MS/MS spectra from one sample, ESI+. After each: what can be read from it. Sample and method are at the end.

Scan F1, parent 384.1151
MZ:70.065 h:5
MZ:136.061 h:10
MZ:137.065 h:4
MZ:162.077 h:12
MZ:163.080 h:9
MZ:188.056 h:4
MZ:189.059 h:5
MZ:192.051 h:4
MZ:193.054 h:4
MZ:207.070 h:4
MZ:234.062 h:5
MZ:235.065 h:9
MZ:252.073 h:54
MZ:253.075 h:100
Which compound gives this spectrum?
[M+H]+ of C14H17N5O8, probably S-N6-succinyladenosine, O=C(O)CC(Nc1ncnc2c1ncn2C1OC(CO)C(O)C1O)C(=O)O. Much of the strong signal is not assigned to this ion. tR 1.8 min.

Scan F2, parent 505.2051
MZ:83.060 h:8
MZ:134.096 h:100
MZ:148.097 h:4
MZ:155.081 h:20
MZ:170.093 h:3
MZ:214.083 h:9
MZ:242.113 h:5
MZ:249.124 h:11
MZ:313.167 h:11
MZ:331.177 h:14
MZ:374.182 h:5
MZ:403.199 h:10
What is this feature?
Fragments with one fitting formula: 155.081 C7H11N2O2+, 134.096 C9H12N+, 83.060 C4H7N2+. tR 1.5 min.

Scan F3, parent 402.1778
MZ:70.065 h:15 id:C4H8N+
MZ:72.081 h:8 id:C4H10N+
MZ:83.060 h:8 id:C4H7N2+
MZ:84.044 h:6 id:C4H6NO+
MZ:84.081 h:9 id:C5H10N+
MZ:86.096 h:21 id:C5H12N+
MZ:95.060 h:28 id:C5H7N2+
MZ:110.071 h:87 id:C5H8N3+
MZ:113.071 h:15 id:C5H9N2O+
MZ:122.071 h:67 id:C6H8N3+
MZ:124.087 h:100 id:C6H10N3+
MZ:129.104 h:4
MZ:130.049 h:4 id:C5H8NO3+
MZ:133.061 h:4 id:C4H9N2O3+
MZ:134.096 h:14 id:C9H12N+
MZ:141.066 h:10 id:C6H9N2O2+
MZ:147.077 h:4 id:C5H11N2O3+
MZ:156.077 h:85 id:C6H10N3O2+
MZ:168.077 h:31 id:C7H10N3O2+
MZ:185.164 h:6
MZ:189.123 h:4
MZ:197.102 h:4
MZ:200.036 h:5
MZ:240.056 h:5
MZ:241.064 h:10
MZ:245.114 h:5 id:C10H17N2O5+
MZ:247.107 h:6 id:C13H15N2O3+
MZ:350.755 h:3
MZ:356.172 h:16 id:C18H22N5O3+ loss of CH2O2
MZ:361.709 h:4
MZ:402.178 h:11 id:C19H24N5O5+ (precursor)
Annotation?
Likely formula C19H23N5O5 ([M+H]+, ion C19H24N5O5+). tR 1.7 min.

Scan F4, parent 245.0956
MZ:56.050 h:5 id:C3H6N+
MZ:57.033 h:7 id:C3H5O+
MZ:70.065 h:100 id:C4H8N+
MZ:72.081 h:22 id:C4H10N+
MZ:82.065 h:4 id:C5H8N+
MZ:83.060 h:3
MZ:84.044 h:5 id:C4H6NO+
MZ:84.081 h:6 id:C5H10N+
MZ:85.065 h:4 id:C5H9O+
MZ:86.060 h:4
MZ:91.054 h:4
MZ:95.060 h:15 id:C5H7N2+
MZ:98.060 h:21 id:C5H8NO+
MZ:100.075 h:35 id:C5H10NO+
MZ:103.054 h:3
MZ:105.070 h:9 id:C8H9+
MZ:110.083 h:6
MZ:118.065 h:4
MZ:119.073 h:14 id:C8H9N+•
MZ:120.081 h:56 id:C8H10N+
MZ:121.076 h:8 id:C7H9N2+
MZ:123.092 h:7 id:C7H11N2+
MZ:134.096 h:94 id:C9H12N+
MZ:135.100 h:12
MZ:136.100 h:5
MZ:149.107 h:21 id:C9H13N2+ loss of CH4O3S
MZ:150.115 h:13 id:C9H14N2+•
MZ:154.073 h:12 id:C7H10N2O2+•
MZ:163.123 h:68 id:C10H15N2+ loss of H2O3S
MZ:164.131 h:15 id:C10H16N2+•
MZ:167.081 h:14 id:C8H11N2O2+ loss of C2H6OS
MZ:167.118 h:10 id:C9H15N2O+ loss of CH2O2S
MZ:172.113 h:4
MZ:179.118 h:11 id:C10H15N2O+ loss of H2O2S
MZ:199.107 h:6 id:C9H15N2O3+ loss of CH2S
MZ:245.096 h:70 id:C10H17N2O3S+ (precursor)
Best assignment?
Best ion formula, uncertain: C10H17N2O3S+. tR 1.8 min.

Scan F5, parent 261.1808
MZ:55.054 h:6 id:C4H7+
MZ:56.049 h:13 id:C3H6N+
MZ:67.054 h:4
MZ:68.049 h:5 id:C4H6N+
MZ:70.065 h:11 id:C4H8N+
MZ:72.081 h:12 id:C4H10N+
MZ:73.064 h:5 id:C4H9O+
MZ:83.049 h:4 id:C5H7O+
MZ:84.044 h:32 id:C4H6NO+
MZ:84.081 h:100 id:C5H10N+
MZ:85.064 h:4
MZ:86.060 h:9 id:C4H8NO+
MZ:86.096 h:21 id:C5H12N+
MZ:88.039 h:25 id:C3H6NO2+
MZ:90.055 h:6 id:C3H8NO2+
MZ:98.060 h:4
MZ:107.049 h:4
MZ:120.081 h:22 id:C8H10N+
MZ:126.091 h:5 id:C7H12NO+
MZ:128.071 h:11 id:C6H10NO2+
MZ:129.102 h:13 id:C6H13N2O+
MZ:130.050 h:43 id:C5H8NO3+
MZ:130.086 h:18 id:C6H12NO2+
MZ:136.076 h:6 id:C8H10NO+
MZ:138.128 h:22 id:C9H16N+
MZ:140.143 h:7 id:C9H18N+
MZ:151.032 h:4
MZ:156.065 h:11
MZ:156.138 h:15 id:C9H18NO+
MZ:163.016 h:4
MZ:163.123 h:5 id:C10H15N2+ loss of C2H10O4
MZ:174.022 h:5
MZ:201.160 h:6 id:C10H21N2O2+ loss of C2H4O2
MZ:243.044 h:4
MZ:243.171 h:12 id:C12H23N2O3+ loss of H2O
MZ:261.181 h:15 id:C12H25N2O4+ (precursor)
Which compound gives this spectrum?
Best ion formula, uncertain: C12H25N2O4+. tR 1.2 min.
Candidates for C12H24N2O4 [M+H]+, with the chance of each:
- CCCC(O)CC(=O)NC(CCCCN)C(=O)O (in silico), p=0.11
- none of these, p=0.89

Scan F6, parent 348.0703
MZ:60.044 h:3
MZ:70.065 h:18 id:C4H8N+
MZ:72.080 h:4 id:C4H10N+
MZ:74.060 h:8 id:C3H8NO+
MZ:84.044 h:6 id:C4H6NO+
MZ:84.081 h:6 id:C5H10N+
MZ:86.096 h:53 id:C5H12N+
MZ:88.039 h:4 id:C3H6NO2+
MZ:97.028 h:5 id:C5H5O2+
MZ:102.055 h:5 id:C4H8NO2+
MZ:120.065 h:6 id:C4H10NO3+
MZ:130.049 h:5 id:C5H8NO3+
MZ:134.096 h:10
MZ:136.062 h:100 id:C5H6N5+
MZ:138.092 h:5 id:C8H12NO+
MZ:141.103 h:6 id:C7H13N2O+
MZ:156.102 h:8 id:C8H14NO2+
MZ:183.113 h:6 id:C9H15N2O2+
MZ:184.097 h:4
MZ:201.123 h:66
MZ:215.141 h:4
Which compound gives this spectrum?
Likely 3'-AMP, Nc1ncnc2c1ncn2C1OC(CO)C(OP(=O)(O)O)C1O or a close isomer (C10H14N5O7P, [M+H]+). Class: Purine nucleotides. tR 2.0 min.
Candidates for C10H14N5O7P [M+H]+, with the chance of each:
- 2'-Adenylic acid, Nc1ncnc2c1ncn2C1OC(CO)C(O)C1OP(=O)(O)O, p=0.30
- 3'-AMP, Nc1ncnc2c1ncn2C1OC(CO)C(OP(=O)(O)O)C1O, p=0.10
- Nc1ncnc2c1ncn2C1OC(CO)C(O)(P(=O)(O)O)C1O, p=0.06
- Nc1ncnc2c1ncn2C1OC(CO)C2OP(O)(O)(O)OC21, p=0.05
- Nc1ncnc2c1ncn2C1(P(=O)(O)O)OC(CO)C(O)C1O, p=0.04
- none of these, p=0.45

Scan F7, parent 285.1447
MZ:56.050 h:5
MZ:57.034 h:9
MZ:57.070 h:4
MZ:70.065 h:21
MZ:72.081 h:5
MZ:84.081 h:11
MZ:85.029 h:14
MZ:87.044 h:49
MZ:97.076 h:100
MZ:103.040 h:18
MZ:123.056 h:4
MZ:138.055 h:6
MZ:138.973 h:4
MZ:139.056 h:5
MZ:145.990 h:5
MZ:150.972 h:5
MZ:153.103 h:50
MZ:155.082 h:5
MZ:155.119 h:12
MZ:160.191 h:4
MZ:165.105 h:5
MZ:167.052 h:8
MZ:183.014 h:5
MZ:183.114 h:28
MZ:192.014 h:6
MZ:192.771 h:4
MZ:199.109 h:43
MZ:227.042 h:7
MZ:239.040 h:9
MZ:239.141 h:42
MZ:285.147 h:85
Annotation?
Mass differences fit C5H8O4 to 153.103. Fragments with one fitting formula: 138.055 C7H8NO2+, 97.076 C5H9N2+, 87.044 C4H7O2+, 85.029 C4H5O2+, 84.081 C5H10N+, 70.065 C4H8N+, 57.034 C3H5O+, 56.050 C3H6N+. Often a marker: 70.065 (proline immonium); isomers are possible. tR 1.6 min.

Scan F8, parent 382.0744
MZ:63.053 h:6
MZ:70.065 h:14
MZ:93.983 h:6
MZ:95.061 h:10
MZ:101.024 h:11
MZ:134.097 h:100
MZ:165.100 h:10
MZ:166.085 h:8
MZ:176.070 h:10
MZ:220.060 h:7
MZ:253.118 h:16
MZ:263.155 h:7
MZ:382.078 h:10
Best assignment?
Best ion formula, uncertain: C14H17NNaO10+. Another ion of the same compound would help confirm this. tR 1.4 min.

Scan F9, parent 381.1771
MZ:65.925 h:6
MZ:67.076 h:5
MZ:70.065 h:8 id:C4H8N+
MZ:73.944 h:6
MZ:84.045 h:20 id:C4H6NO+
MZ:84.081 h:15 id:C5H10N+
MZ:114.055 h:10 id:C5H8NO2+
MZ:120.081 h:100 id:C8H10N+
MZ:129.067 h:12
MZ:130.051 h:26 id:C5H8NO3+
MZ:134.097 h:88 id:C9H12N+
MZ:142.050 h:7 id:C6H8NO3+
MZ:145.967 h:45
MZ:146.969 h:18
MZ:147.078 h:6
MZ:159.078 h:7
MZ:166.034 h:5 id:C4H8NO6+
MZ:171.078 h:33
MZ:200.057 h:11
MZ:217.084 h:35 id:C11H11N3O2+•
MZ:220.094 h:14
MZ:227.139 h:9 id:C11H19N2O3+
Which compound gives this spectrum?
Best ion formula, uncertain: C17H25N4O6+. Another ion of the same compound would help confirm this. tR 1.2 min.

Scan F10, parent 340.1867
MZ:60.044 h:3
MZ:69.070 h:3
MZ:70.065 h:7 id:C4H8N+
MZ:84.081 h:25 id:C5H10N+
MZ:86.096 h:17 id:C5H12N+
MZ:97.076 h:5 id:C5H9N2+
MZ:110.096 h:20 id:C7H12N+
MZ:112.076 h:5 id:C6H10NO+
MZ:123.092 h:3
MZ:128.107 h:5 id:C7H14NO+
MZ:130.086 h:5 id:C6H12NO2+
MZ:134.096 h:4 id:C9H12N+
MZ:136.062 h:6
MZ:148.062 h:16
MZ:169.097 h:81 id:C8H13N2O2+
MZ:183.113 h:4
MZ:189.123 h:3
MZ:190.072 h:7
MZ:195.112 h:10 id:C10H15N2O2+
MZ:208.083 h:100
MZ:208.106 h:3
MZ:237.160 h:4 id:C13H21N2O2+
MZ:252.171 h:8 id:C13H22N3O2+ loss of C3H4O3
MZ:253.154 h:15 id:C13H21N2O3+ loss of C3H5NO2
MZ:296.197 h:9 id:C15H26N3O3+ loss of CO2
MZ:298.176 h:15 id:C14H24N3O4+ loss of C2H2O
MZ:340.186 h:70 id:C16H26N3O5+ (precursor)
Identity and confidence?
Composition C16H26N3O5+; not identified further. Class: Carboxylic acids and derivatives. tR 1.9 min.

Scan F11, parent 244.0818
MZ:55.018 h:19 id:C3H3O+
MZ:56.049 h:12 id:C3H6N+
MZ:57.033 h:3
MZ:60.081 h:3
MZ:70.065 h:12 id:C4H8N+
MZ:71.049 h:11 id:C4H7O+
MZ:80.049 h:3
MZ:82.065 h:7 id:C5H8N+
MZ:84.044 h:22 id:C4H6NO+
MZ:84.081 h:8 id:C5H10N+
MZ:96.044 h:4 id:C5H6NO+
MZ:98.060 h:72 id:C5H8NO+
MZ:99.044 h:4
MZ:101.023 h:8 id:C4H5O3+
MZ:110.060 h:17 id:C6H8NO+
MZ:115.039 h:5 id:C5H7O3+
MZ:116.071 h:12 id:C5H10NO2+
MZ:124.076 h:4
MZ:128.070 h:5 id:C6H10NO2+
MZ:130.050 h:4 id:C5H8NO3+
MZ:138.055 h:100 id:C7H8NO2+
MZ:144.066 h:19 id:C6H10NO3+
MZ:152.071 h:27 id:C8H10NO2+ loss of C2H4O4
MZ:156.065 h:5 id:C7H10NO3+ loss of C3H4O3
MZ:180.066 h:22 id:C9H10NO3+ loss of CH2O2 + H2O
MZ:198.076 h:4 id:C9H12NO4+ loss of CH2O2
What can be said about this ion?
[M+H-H2O]+ of C10H15NO7; best candidate, uncertain: 2-(3-carboxypropanoylamino)hexanedioic acid, O=C(O)CCCC(NC(=O)CCC(=O)O)C(=O)O. Class: Carboxylic acids and derivatives. tR 1.3 min.
Candidates, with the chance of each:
- 2-(3-carboxypropanoylamino)hexanedioic acid, O=C(O)CCCC(NC(=O)CCC(=O)O)C(=O)O as [M+H-H2O]+, p=0.60
- 2-(2,5-dioxopyrrolidin-1-yl)hexanedioic acid, O=C(O)CCCC(C(=O)O)N1C(=O)CCC1=O as [M+H]+, p=0.04
- none of these, p=0.36

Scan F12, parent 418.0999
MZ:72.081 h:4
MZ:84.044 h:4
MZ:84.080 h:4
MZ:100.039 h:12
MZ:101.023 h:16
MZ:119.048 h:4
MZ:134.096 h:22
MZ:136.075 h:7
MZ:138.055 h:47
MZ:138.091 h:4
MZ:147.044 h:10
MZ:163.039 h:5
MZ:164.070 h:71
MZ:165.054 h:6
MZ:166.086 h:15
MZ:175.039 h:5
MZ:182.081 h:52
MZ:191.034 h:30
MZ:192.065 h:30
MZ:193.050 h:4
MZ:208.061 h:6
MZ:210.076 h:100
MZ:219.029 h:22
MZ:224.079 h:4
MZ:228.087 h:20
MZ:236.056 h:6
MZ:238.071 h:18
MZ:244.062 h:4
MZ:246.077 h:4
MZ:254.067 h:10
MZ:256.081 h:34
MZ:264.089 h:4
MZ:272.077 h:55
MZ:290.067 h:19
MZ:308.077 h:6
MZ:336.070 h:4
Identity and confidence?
Fragments with one fitting formula: 138.055 C7H8NO2+, 136.075 C8H10NO+, 134.096 C9H12N+, 101.023 C4H5O3+, 100.039 C4H6NO2+. Formula candidates: C16H20NO12+ (score 0.13, explains 93%). tR 1.5 min.

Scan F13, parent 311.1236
MZ:69.070 h:5 id:C5H9+
MZ:70.065 h:7 id:C4H8N+
MZ:82.065 h:4 id:C5H8N+
MZ:84.044 h:32 id:C4H6NO+
MZ:84.081 h:8 id:C5H10N+
MZ:85.028 h:18 id:C4H5O2+
MZ:87.044 h:21 id:C4H7O2+
MZ:94.065 h:6 id:C6H8N+
MZ:96.044 h:5 id:C5H6NO+
MZ:97.076 h:18 id:C5H9N2+
MZ:110.060 h:16 id:C6H8NO+
MZ:114.055 h:9 id:C5H8NO2+
MZ:120.045 h:10 id:C7H6NO+
MZ:126.055 h:10 id:C6H8NO2+
MZ:137.071 h:14 id:C7H9N2O+
MZ:137.107 h:4 id:C8H13N2+
MZ:138.055 h:100 id:C7H8NO2+
MZ:142.050 h:5 id:C6H8NO3+
MZ:156.065 h:10 id:C7H10NO3+
MZ:167.082 h:44 id:C8H11N2O2+
MZ:172.061 h:6 id:C7H10NO4+
MZ:183.076 h:28 id:C8H11N2O3+
MZ:183.113 h:73 id:C9H15N2O2+
MZ:184.061 h:72 id:C8H10NO4+
MZ:203.081 h:18 id:C11H11N2O2+
MZ:209.092 h:24 id:C10H13N2O3+
MZ:221.092 h:21 id:C11H13N2O3+ loss of C3H6O3
MZ:223.109 h:5
MZ:227.103 h:23 id:C10H15N2O4+ loss of C4H4O2
MZ:249.086 h:7
MZ:267.098 h:50 id:C12H15N2O5+ loss of C2H4O
MZ:295.094 h:5
MZ:295.131 h:6
What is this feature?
Best ion formula, uncertain: C14H19N2O6+. The call may need more than this one scan. tR 1.5 min.

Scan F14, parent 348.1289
MZ:70.065 h:10 id:C4H8N+
MZ:72.080 h:7 id:C4H10N+
MZ:84.044 h:8 id:C4H6NO+
MZ:84.081 h:6 id:C5H10N+
MZ:86.096 h:5 id:C5H12N+
MZ:93.070 h:7 id:C7H9+
MZ:96.081 h:4
MZ:97.065 h:13 id:C6H9O+
MZ:98.060 h:5 id:C5H8NO+
MZ:100.039 h:28 id:C4H6NO2+
MZ:101.023 h:13 id:C4H5O3+
MZ:118.050 h:14 id:C4H8NO3+
MZ:118.085 h:3
MZ:121.065 h:4 id:C8H9O+
MZ:130.050 h:3
MZ:134.096 h:8 id:C9H12N+
MZ:136.062 h:41
MZ:138.055 h:7 id:C7H8NO2+
MZ:138.091 h:10 id:C8H12NO+
MZ:139.075 h:100 id:C8H11O2+
MZ:142.086 h:4 id:C7H12NO2+
MZ:144.065 h:7 id:C6H10NO3+
MZ:149.059 h:6 id:C9H9O2+
MZ:152.070 h:4 id:C8H10NO2+
MZ:157.086 h:11 id:C8H13O3+
MZ:166.086 h:15 id:C9H12NO2+
MZ:172.061 h:4
MZ:180.065 h:4
MZ:184.097 h:26 id:C9H14NO3+
MZ:187.145 h:3
MZ:212.091 h:5 id:C10H14NO4+
Identity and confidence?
[M+H]+ of C14H21NO9; a weak lead is O=C(O)CCC(=O)NC(CCC(=O)O)(CCC(=O)O)CCC(=O)O or something close to it. tR 1.9 min.
Candidates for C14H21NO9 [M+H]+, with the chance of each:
- O=C(O)CCC(=O)NC(CCC(=O)O)(CCC(=O)O)CCC(=O)O, p=0.21
- none of these, p=0.79

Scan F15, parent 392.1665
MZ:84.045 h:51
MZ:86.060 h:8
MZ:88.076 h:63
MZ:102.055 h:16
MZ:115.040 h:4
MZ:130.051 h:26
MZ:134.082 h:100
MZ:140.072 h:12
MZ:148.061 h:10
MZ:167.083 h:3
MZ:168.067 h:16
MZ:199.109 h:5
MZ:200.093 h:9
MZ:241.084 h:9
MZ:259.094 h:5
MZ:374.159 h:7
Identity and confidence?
Fragments with one fitting formula: 148.061 C6H6N5+, 102.055 C4H8NO2+, 88.076 C4H10NO+, 86.060 C4H8NO+, 84.045 C4H6NO+. Often a marker: 84.045 (glutamate or glutamine fragment); isomers are possible. tR 1.3 min.

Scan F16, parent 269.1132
MZ:56.050 h:5 id:C3H6N+
MZ:70.065 h:16 id:C4H8N+
MZ:71.049 h:5 id:C4H7O+
MZ:72.080 h:4
MZ:84.081 h:100 id:C5H10N+
MZ:86.097 h:3
MZ:87.044 h:3
MZ:98.060 h:4
MZ:100.075 h:4 id:C5H10NO+
MZ:110.060 h:6 id:C6H8NO+
MZ:111.063 h:3
MZ:114.091 h:5 id:C6H12NO+
MZ:120.082 h:3
MZ:124.075 h:4
MZ:126.091 h:42 id:C7H12NO+
MZ:134.097 h:3
MZ:136.075 h:5 id:C8H10NO+
MZ:200.093 h:4
MZ:201.095 h:5
MZ:225.123 h:3
What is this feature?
Likely formula C12H16N2O5 ([M+H]+, ion C12H17N2O5+). tR 1.9 min.

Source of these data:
Species: Amycolatopsis japonicum
Instrument: Orbitrap ID-X
Preparation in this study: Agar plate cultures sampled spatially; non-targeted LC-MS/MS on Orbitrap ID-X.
Genotype: EDDS gene deletion mutant
Setting: agar plate
Title: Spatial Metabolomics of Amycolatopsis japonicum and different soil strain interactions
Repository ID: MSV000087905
